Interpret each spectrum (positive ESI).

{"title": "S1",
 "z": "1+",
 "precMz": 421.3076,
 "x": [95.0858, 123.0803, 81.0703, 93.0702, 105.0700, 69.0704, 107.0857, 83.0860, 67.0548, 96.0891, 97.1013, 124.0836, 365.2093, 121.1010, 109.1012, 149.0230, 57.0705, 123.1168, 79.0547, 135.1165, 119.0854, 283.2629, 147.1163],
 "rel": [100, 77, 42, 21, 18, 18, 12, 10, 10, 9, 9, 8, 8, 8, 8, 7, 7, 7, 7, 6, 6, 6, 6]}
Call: Fragments with one fitting formula: 147.1163 C11H15+, 135.1165 C10H15+, 123.1168 C9H15+, 123.0803 C8H11O+, 119.0854 C9H11+, 109.1012 C8H13+, 107.0857 C8H11+, 105.0700 C8H9+, 97.1013 C7H13+, 95.0858 C7H11+, 93.0702 C7H9+. Retention 60.4 min.

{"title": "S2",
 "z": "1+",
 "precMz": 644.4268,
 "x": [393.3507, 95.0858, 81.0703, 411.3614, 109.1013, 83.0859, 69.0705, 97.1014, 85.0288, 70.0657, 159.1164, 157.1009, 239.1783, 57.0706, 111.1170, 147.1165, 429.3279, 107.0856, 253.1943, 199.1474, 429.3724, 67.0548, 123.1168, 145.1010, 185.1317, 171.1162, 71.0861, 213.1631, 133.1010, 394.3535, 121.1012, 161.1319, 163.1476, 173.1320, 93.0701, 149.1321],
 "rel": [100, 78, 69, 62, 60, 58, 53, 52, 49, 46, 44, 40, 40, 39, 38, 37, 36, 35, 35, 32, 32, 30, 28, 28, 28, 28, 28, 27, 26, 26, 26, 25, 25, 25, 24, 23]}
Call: Fragments with one fitting formula: 173.1320 C13H17+, 171.1162 C13H15+, 163.1476 C12H19+, 161.1319 C12H17+, 159.1164 C12H15+, 157.1009 C12H13+, 149.1321 C11H17+, 147.1165 C11H15+, 145.1010 C11H13+, 133.1010 C10H13+, 123.1168 C9H15+, 111.1170 C8H15+, 109.1013 C8H13+, 107.0856 C8H11+, 97.1014 C7H13+, 95.0858 C7H11+, 93.0701 C7H9+. Retention 60.4 min.

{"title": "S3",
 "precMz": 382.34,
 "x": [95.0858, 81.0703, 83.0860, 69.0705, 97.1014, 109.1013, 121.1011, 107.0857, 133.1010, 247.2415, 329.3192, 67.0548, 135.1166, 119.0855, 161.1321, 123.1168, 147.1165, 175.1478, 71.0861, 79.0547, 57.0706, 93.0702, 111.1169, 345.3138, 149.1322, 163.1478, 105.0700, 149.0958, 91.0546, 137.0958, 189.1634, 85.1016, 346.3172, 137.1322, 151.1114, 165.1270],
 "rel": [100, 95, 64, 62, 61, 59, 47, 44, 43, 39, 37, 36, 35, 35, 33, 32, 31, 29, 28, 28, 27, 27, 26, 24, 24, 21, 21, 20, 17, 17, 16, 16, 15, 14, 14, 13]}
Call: Fragments with one fitting formula: 165.1270 C11H17O+, 163.1478 C12H19+, 161.1321 C12H17+, 151.1114 C10H15O+, 149.1322 C11H17+, 149.0958 C10H13O+, 147.1165 C11H15+, 137.1322 C10H17+, 137.0958 C9H13O+, 135.1166 C10H15+, 133.1010 C10H13+, 123.1168 C9H15+, 119.0855 C9H11+, 111.1169 C8H15+, 109.1013 C8H13+, 107.0857 C8H11+, 105.0700 C8H9+, 97.1014 C7H13+, 95.0858 C7H11+, 93.0702 C7H9+, 91.0546 C7H7+. Retention 60.4 min.

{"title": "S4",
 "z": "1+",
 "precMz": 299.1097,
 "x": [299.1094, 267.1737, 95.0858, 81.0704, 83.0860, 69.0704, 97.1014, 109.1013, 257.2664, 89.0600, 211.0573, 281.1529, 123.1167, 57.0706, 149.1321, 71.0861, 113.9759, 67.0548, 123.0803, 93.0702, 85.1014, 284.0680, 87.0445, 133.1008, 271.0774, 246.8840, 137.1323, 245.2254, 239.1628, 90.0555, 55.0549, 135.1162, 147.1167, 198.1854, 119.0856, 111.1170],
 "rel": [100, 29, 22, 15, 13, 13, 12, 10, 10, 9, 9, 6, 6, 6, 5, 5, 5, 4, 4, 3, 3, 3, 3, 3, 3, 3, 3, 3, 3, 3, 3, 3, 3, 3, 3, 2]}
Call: Fragments with one fitting formula: 147.1167 C11H15+, 135.1162 C10H15+, 133.1008 C10H13+, 123.0803 C8H11O+, 119.0856 C9H11+, 111.1170 C8H15+, 109.1013 C8H13+, 97.1014 C7H13+, 95.0858 C7H11+, 93.0702 C7H9+, 89.0600 C4H9O2+, 85.1014 C6H13+. Retention 60.4 min.

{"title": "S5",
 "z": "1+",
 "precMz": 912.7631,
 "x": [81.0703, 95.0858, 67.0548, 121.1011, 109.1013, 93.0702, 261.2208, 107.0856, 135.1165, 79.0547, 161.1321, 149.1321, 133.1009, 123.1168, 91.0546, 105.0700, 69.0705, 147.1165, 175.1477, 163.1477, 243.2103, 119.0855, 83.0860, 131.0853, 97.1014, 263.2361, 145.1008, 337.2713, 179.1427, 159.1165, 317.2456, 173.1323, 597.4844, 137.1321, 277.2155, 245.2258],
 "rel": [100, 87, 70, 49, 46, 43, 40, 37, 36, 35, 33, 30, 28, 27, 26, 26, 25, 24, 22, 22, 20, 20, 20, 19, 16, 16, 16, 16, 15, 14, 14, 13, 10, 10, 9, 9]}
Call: Fragments with one fitting formula: 173.1323 C13H17+, 163.1477 C12H19+, 161.1321 C12H17+, 159.1165 C12H15+, 149.1321 C11H17+, 147.1165 C11H15+, 145.1008 C11H13+, 137.1321 C10H17+, 135.1165 C10H15+, 133.1009 C10H13+, 131.0853 C10H11+, 123.1168 C9H15+, 119.0855 C9H11+, 109.1013 C8H13+, 107.0856 C8H11+, 105.0700 C8H9+, 97.1014 C7H13+, 95.0858 C7H11+, 93.0702 C7H9+, 91.0546 C7H7+. Retention 60.4 min.

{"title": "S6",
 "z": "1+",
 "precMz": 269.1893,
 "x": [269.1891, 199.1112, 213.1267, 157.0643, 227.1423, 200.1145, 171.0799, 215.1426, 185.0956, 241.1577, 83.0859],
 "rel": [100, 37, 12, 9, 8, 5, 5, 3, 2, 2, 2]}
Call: Fragments with one fitting formula: 171.0799 C12H11O+, 157.0643 C11H9O+. Retention 60.5 min.

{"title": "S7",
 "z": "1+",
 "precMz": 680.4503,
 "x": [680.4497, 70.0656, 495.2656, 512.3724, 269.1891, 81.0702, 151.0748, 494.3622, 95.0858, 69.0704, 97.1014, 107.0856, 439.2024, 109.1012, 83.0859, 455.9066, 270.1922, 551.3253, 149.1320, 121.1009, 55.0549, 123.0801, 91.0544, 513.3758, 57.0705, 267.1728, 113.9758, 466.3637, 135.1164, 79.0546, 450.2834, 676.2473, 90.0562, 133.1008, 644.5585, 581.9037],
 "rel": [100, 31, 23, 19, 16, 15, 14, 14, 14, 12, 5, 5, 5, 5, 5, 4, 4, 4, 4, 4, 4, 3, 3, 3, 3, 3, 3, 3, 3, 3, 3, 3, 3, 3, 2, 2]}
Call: Fragments with one fitting formula: 149.1320 C11H17+, 135.1164 C10H15+, 133.1008 C10H13+, 123.0801 C8H11O+, 109.1012 C8H13+, 107.0856 C8H11+, 97.1014 C7H13+, 95.0858 C7H11+, 91.0544 C7H7+, 83.0859 C6H11+, 81.0702 C6H9+. Retention 60.5 min.

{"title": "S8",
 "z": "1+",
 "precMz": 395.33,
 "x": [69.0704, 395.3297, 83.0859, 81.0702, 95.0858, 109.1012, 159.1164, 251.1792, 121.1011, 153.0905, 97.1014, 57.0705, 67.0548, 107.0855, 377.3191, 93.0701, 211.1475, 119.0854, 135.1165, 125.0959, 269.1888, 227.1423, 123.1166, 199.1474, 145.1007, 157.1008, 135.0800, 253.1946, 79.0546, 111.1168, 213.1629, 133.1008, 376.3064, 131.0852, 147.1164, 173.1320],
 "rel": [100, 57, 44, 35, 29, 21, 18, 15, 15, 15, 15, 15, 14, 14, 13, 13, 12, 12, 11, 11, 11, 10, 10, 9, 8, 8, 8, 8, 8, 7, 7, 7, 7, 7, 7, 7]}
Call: Fragments with one fitting formula: 173.1320 C13H17+, 159.1164 C12H15+, 157.1008 C12H13+, 147.1164 C11H15+, 145.1007 C11H13+, 135.1165 C10H15+, 135.0800 C9H11O+, 133.1008 C10H13+, 131.0852 C10H11+, 125.0959 C8H13O+, 123.1166 C9H15+, 119.0854 C9H11+, 111.1168 C8H15+, 109.1012 C8H13+, 107.0855 C8H11+, 97.1014 C7H13+, 95.0858 C7H11+, 93.0701 C7H9+, 83.0859 C6H11+, 81.0702 C6H9+. Retention 60.5 min.

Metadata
Sample origin: Aspergillus wentii
Acquired on: Q Exactive
Study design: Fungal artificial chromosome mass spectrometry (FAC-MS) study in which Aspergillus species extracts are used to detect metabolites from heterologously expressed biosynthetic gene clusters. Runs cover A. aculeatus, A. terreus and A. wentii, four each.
Dataset: FAC-MS A terreus
Keywords: FAC-MS
